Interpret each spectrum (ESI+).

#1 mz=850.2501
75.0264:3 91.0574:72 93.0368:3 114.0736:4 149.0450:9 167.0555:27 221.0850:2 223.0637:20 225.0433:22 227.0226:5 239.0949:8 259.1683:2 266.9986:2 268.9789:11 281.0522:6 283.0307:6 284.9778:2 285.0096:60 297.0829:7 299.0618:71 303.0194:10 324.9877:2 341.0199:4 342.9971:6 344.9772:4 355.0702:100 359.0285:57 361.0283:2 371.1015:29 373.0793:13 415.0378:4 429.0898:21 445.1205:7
Reads as siloxane background ion. Estimated probability 0.95. Eluted at 11.9 min.

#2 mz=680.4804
327.0776:10[C18H16O4P+] 383.1405:26[C22H24O4P+] 439.2030:51[C26H32O4P+] 495.2656:100[C30H40O4P+] 551.3281:54[C34H48O4P+] 607.3907:60[C38H56O4P+ loss of C4H11N] 663.4534:38[C42H64O4P+ loss of NH3]
Likely Tris(2,4-di-tert-butylphenyl)phosphate, CC(C)(C)c1ccc(OP(=O)(Oc2ccc(C(C)(C)C)cc2C(C)(C)C)Oc2ccc(C(C)(C)C)cc2C(C)(C)C)c(C(C)(C)C)c1 (C42H63O4P, [M+NH4]+). Estimated probability 0.84. Eluted at 11.9 min.
Chance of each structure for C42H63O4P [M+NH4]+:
  0.84 Tris(2,4-di-tert-butylphenyl)phosphate, CC(C)(C)c1ccc(OP(=O)(Oc2ccc(C(C)(C)C)cc2C(C)(C)C)Oc2ccc(C(C)(C)C)cc2C(C)(C)C)c(C(C)(C)C)c1
  0.16 none of these

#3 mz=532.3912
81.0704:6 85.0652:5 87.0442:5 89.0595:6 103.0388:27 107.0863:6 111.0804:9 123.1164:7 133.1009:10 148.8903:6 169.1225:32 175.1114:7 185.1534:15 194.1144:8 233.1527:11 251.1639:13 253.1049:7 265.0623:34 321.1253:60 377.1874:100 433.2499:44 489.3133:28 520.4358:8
Small ions: 169.1225 C10H17O2+, 133.1009 C10H13+, 123.1164 C9H15+, 111.0804 C7H11O+, 103.0388 C4H7O3+, 89.0595 C4H9O2+, 87.0442 C4H7O2+, 85.0652 C5H9O+, 81.0704 C6H9+. No confident formula. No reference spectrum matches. Eluted at 11.9 min.

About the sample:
MS platform: Q Exactive
Method: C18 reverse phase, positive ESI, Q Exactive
Run type: blank
Title: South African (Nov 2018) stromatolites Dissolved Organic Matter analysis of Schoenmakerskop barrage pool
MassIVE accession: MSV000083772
